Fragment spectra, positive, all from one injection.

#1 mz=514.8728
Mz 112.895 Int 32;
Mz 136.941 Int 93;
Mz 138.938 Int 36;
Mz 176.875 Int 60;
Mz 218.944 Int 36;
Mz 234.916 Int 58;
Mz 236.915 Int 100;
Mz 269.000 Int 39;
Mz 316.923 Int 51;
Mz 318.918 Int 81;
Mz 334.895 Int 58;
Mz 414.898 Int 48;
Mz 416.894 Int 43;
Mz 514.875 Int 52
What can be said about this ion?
Reads as inorganic or metal-containing ion. Retention time: 0.5 min.

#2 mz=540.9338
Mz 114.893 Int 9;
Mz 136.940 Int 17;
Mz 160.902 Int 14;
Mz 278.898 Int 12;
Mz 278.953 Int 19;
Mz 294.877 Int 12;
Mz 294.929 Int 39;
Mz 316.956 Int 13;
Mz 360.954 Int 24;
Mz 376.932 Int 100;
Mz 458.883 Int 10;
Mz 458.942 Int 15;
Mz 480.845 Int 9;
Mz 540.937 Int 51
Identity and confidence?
Reads as inorganic or metal-containing ion. Retention time: 0.5 min.

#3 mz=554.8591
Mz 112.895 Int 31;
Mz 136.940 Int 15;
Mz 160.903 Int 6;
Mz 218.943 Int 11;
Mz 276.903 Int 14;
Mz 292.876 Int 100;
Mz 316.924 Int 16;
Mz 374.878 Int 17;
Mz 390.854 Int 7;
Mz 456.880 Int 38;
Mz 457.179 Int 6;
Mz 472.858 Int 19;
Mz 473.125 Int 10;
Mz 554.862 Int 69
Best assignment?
Reads as inorganic or metal-containing ion. Retention time: 0.5 min.

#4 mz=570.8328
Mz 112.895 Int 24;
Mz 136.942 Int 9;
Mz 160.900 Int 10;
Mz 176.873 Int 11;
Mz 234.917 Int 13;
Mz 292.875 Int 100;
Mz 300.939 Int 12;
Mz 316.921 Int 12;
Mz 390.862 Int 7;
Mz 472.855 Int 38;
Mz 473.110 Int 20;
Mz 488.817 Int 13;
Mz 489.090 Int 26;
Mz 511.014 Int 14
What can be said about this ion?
Reads as inorganic or metal-containing ion. Retention time: 0.5 min.

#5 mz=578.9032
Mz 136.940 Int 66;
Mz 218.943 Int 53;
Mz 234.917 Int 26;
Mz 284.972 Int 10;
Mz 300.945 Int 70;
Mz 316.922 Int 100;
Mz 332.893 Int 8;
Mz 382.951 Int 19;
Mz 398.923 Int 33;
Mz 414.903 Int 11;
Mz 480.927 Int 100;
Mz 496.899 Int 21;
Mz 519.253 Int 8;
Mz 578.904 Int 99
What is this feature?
Reads as inorganic or metal-containing ion. Retention time: 0.5 min.

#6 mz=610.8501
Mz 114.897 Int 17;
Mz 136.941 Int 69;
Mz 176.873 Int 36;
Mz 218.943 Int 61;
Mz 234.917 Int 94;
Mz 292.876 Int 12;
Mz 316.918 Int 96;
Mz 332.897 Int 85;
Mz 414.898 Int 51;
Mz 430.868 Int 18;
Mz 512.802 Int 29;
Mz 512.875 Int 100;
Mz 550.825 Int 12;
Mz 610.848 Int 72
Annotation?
Reads as inorganic or metal-containing ion. Retention time: 0.5 min.

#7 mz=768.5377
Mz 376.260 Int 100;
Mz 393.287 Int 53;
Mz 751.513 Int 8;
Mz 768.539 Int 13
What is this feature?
Tentatively CC(C)(C)C(=O)Nc1cc(NC(=O)C(C)(C)C)cc(NC(=O)C(C)(C)C)c1 (C21H33N3O3, [2M+NH4]+). Class: Benzene and substituted derivatives. Another ion of the same compound would help confirm this. Retention time: 0.6 min.
Peaks: m/z 751.513 C42H67N6O6+ (NH3 lost); m/z 768.539 precursor

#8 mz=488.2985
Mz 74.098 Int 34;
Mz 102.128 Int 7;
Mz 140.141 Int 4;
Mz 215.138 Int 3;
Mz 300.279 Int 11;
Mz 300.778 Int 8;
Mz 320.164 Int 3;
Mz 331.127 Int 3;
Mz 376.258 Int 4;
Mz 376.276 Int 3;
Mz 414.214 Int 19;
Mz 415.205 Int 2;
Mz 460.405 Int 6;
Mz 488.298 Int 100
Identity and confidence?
Best ion formula, uncertain: C28H42NO6+. This scan alone may not settle the call. Retention time: 0.7 min.

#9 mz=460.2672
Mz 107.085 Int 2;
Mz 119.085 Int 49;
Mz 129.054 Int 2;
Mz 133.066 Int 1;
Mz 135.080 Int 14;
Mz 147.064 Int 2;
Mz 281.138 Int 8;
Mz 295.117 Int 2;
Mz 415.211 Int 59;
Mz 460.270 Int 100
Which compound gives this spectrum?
Best ion formula, uncertain: C26H38NO6+. Retention time: 0.7 min.
Peaks: m/z 119.085 C9H11+; m/z 135.080 C9H11O+; m/z 281.138 C15H21O5+; m/z 415.211 C24H31O6+ (C2H7N lost); m/z 460.270 precursor

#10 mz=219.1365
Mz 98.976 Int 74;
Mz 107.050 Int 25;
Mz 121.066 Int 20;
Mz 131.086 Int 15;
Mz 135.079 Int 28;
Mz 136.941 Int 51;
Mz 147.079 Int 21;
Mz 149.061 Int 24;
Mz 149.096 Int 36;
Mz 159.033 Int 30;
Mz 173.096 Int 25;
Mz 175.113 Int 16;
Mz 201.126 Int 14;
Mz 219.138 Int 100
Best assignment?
C14H19O2+; most likely C14H18O2 as [M+H]+. No structure assigned. Retention time: 0.7 min.
Peaks: m/z 107.050 C7H7O+; m/z 121.066 C8H9O+ (C6H10O lost); m/z 131.086 C10H11+ (C4H8O2 lost); m/z 147.079 C10H11O+ (C4H8O lost); m/z 149.061 C9H9O2+ (C5H10 lost); m/z 149.096 C10H13O+ (C4H6O lost); m/z 173.096 C12H13O+ (C2H6O lost); m/z 201.126 C14H17O+ (H2O lost); m/z 219.138 precursor

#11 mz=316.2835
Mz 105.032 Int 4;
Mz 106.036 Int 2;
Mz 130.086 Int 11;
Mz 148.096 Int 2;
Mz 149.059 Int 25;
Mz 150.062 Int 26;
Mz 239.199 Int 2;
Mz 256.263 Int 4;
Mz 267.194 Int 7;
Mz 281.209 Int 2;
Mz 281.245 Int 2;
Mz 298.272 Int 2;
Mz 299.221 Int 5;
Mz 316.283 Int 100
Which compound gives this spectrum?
Best ion formula, uncertain: C18H38NO3+. Retention time: 0.7 min.

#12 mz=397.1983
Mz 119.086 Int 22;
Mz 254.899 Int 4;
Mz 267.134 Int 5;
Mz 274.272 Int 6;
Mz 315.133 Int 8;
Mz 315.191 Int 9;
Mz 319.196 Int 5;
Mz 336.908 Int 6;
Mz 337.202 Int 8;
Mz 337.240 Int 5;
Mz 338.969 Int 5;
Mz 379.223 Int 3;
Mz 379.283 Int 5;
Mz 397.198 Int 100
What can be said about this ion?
Best ion formula, uncertain: C22H30NaO5+. Retention time: 0.8 min.

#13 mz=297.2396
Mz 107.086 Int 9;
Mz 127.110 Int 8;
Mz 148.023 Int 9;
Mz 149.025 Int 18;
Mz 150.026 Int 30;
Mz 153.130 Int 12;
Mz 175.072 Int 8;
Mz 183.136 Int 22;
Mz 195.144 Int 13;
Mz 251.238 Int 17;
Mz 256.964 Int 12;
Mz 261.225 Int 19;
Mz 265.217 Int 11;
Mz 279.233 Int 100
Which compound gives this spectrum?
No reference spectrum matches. No confident formula. Retention time: 0.8 min.

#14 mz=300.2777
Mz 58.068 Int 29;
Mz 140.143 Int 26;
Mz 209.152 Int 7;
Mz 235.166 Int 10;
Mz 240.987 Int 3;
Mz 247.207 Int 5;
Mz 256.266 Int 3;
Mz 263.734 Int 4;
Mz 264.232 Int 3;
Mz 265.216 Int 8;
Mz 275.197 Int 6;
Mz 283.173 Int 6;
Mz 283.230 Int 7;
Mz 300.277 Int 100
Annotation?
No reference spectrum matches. No confident formula. Retention time: 0.8 min.

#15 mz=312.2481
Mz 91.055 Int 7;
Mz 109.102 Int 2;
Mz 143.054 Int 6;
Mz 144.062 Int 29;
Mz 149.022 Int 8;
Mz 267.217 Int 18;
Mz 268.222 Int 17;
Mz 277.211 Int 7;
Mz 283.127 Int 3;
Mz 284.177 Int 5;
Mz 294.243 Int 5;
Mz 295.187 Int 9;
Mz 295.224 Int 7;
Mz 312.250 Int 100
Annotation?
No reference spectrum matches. No confident formula. Precursor loses H2O + NH3 to 277.211. Fragments with one fitting formula: 109.102 C8H13+, 91.055 C7H7+. Often a marker: 91.055 (benzyl or tropylium); isomers are possible. Retention time: 0.9 min.

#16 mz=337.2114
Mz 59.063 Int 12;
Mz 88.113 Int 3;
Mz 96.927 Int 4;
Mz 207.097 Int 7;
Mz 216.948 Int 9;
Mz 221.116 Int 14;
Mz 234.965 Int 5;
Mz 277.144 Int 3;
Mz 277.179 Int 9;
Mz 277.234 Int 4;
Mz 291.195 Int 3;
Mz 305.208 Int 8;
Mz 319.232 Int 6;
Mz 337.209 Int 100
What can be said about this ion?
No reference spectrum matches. No confident formula. Fragments with one fitting formula: 88.113 C5H14N+. Retention time: 0.9 min.

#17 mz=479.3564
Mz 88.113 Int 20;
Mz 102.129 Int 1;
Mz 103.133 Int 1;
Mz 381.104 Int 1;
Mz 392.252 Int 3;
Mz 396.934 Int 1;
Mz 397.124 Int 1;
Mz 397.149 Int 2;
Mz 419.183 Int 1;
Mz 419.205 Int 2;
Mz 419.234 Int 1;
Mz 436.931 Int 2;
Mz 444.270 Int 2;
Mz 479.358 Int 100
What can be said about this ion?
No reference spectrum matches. No confident formula. Fragments with one fitting formula: 102.129 C6H16N+, 88.113 C5H14N+. Retention time: 0.9 min.

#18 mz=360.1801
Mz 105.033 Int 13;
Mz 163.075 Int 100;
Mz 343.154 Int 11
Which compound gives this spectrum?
[M+NH4]+ of C20H22O5; a weak lead is Di(propylene glycol) dibenzoate, CC(COCC(C)OC(=O)c1ccccc1)OC(=O)c1ccccc1 or something close to it. Retention time: 0.9 min.
Candidates for C20H22O5 [M+NH4]+, with the chance of each: Di(propylene glycol) dibenzoate, CC(COCC(C)OC(=O)c1ccccc1)OC(=O)c1ccccc1, p=0.29; 2-(2-benzoyloxypropoxy)propyl benzoate, CC(COC(=O)c1ccccc1)OCC(C)OC(=O)c1ccccc1, p=0.10; 2-(1-benzoyloxypropan-2-yloxy)propyl benzoate, CC(COC(=O)c1ccccc1)OC(C)COC(=O)c1ccccc1, p=0.08; 3-(3-benzoyloxypropoxy)propyl benzoate, O=C(OCCCOCCCOC(=O)c1ccccc1)c1ccccc1, p=0.07; something else, p=0.46
Peaks: m/z 105.033 C7H5O+; m/z 163.075 C10H11O2+; m/z 343.154 C20H23O5+ (NH3 lost)

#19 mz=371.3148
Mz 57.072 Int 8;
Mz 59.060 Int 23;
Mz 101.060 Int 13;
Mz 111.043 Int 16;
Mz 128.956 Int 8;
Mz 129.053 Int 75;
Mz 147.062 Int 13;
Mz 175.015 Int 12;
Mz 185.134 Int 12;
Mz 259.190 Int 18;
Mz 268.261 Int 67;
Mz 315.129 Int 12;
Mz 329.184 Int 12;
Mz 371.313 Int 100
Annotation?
Composition C22H43O4+; not identified further. Retention time: 0.9 min.

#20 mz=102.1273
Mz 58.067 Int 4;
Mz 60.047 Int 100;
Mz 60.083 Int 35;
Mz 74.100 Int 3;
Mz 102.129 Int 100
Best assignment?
Best ion formula, uncertain: C6H16N+. Retention time: 0.9 min.

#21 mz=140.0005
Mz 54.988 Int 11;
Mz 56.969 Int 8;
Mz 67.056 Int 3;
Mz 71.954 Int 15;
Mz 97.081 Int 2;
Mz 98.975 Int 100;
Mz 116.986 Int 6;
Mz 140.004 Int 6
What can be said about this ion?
Reads as inorganic or metal-containing ion. Retention time: 0.9 min.

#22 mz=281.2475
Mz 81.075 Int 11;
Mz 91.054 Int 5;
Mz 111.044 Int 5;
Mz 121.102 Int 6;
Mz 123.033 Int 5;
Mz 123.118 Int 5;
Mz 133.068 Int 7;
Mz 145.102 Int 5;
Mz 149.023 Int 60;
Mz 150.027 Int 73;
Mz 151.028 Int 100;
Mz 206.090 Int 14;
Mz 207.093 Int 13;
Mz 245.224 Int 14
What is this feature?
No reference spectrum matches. No confident formula. Fragments with one fitting formula: 123.118 C9H15+, 121.102 C9H13+. Retention time: 0.9 min.

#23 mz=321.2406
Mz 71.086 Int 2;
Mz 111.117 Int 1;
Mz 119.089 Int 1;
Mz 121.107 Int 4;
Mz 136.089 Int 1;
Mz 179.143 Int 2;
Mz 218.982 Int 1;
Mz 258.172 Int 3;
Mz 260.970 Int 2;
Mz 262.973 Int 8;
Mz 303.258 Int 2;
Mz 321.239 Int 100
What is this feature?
Composition C18H34NaO3+; not identified further. Another ion of the same compound would help confirm this. Retention time: 0.9 min.

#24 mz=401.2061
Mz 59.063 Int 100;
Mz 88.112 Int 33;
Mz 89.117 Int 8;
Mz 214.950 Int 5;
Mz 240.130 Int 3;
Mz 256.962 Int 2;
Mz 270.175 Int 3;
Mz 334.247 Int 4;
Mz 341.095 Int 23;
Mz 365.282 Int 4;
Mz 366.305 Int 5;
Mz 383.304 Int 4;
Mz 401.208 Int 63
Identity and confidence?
Best ion formula, uncertain: C22H29N2O5+. Another ion of the same compound would help confirm this. Retention time: 1.0 min.

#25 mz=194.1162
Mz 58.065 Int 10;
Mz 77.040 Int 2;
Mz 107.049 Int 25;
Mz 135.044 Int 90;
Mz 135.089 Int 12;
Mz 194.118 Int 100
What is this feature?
[M]+ of C11H16NO2; a weak lead is (4-carboxyphenyl)methyl-trimethylazanium, C[N+](C)(C)Cc1ccc(C(=O)O)cc1 or something close to it. Retention time: 1.0 min.
Candidates for C11H16NO2 [M]+, with the chance of each: (4-carboxyphenyl)methyl-trimethylazanium, C[N+](C)(C)Cc1ccc(C(=O)O)cc1, p=0.34; (3-carboxyphenyl)methyl-trimethylazanium, C[N+](C)(C)Cc1cccc(C(=O)O)c1, p=0.06; something else, p=0.60
Peaks: m/z 58.065 C3H8N+; m/z 107.049 C7H7O+ (C4H9NO lost); m/z 135.044 C8H7O2+ (C3H9N lost); m/z 194.118 precursor

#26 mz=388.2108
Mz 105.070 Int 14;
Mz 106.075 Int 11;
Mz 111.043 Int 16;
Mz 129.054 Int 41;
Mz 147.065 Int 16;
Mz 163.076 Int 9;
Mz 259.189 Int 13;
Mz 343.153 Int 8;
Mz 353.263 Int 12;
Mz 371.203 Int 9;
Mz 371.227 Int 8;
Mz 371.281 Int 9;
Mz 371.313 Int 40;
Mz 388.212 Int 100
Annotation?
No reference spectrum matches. No confident formula. Precursor loses C2H7N to 343.153. Fragments with one fitting formula: 105.070 C8H9+. Retention time: 1.0 min.

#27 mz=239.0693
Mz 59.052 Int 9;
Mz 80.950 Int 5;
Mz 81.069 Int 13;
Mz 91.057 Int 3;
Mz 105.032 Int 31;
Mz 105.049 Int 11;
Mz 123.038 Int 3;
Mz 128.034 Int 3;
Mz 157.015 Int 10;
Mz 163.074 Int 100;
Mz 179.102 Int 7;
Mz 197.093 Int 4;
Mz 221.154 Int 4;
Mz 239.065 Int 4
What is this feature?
Composition C15H11O3+; not identified further. This scan alone may not settle the call. Much of the strong signal is not assigned to this ion. Retention time: 1.0 min.

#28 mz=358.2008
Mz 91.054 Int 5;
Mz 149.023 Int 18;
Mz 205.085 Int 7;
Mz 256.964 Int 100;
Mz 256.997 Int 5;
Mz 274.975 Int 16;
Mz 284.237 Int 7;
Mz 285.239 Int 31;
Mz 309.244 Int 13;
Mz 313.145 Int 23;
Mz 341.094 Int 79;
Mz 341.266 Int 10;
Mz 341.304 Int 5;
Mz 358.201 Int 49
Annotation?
Best ion formula, uncertain: C21H28NO4+. This spectrum alone may not be enough to confirm it. Much of the strong signal is not assigned to this ion. Retention time: 1.0 min.

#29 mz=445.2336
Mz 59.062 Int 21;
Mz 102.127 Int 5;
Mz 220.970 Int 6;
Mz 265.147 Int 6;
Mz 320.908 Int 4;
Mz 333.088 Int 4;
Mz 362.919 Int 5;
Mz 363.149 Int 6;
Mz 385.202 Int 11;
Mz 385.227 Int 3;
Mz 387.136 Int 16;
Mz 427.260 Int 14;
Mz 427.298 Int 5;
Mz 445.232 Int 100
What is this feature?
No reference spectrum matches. No confident formula. Fragments with one fitting formula: 102.127 C6H16N+, 59.062 C2H7N2+. Retention time: 1.1 min.

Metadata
Organism or sample type: Homo sapiens
This injection: method: QTOF positive mode; genotype: empty vector; material: cells; treatment: oleic acid; time: 24 h; dose: 200 uM; medium: delipidated serum DMEM; strain: Huh7 Lok cell line
Title: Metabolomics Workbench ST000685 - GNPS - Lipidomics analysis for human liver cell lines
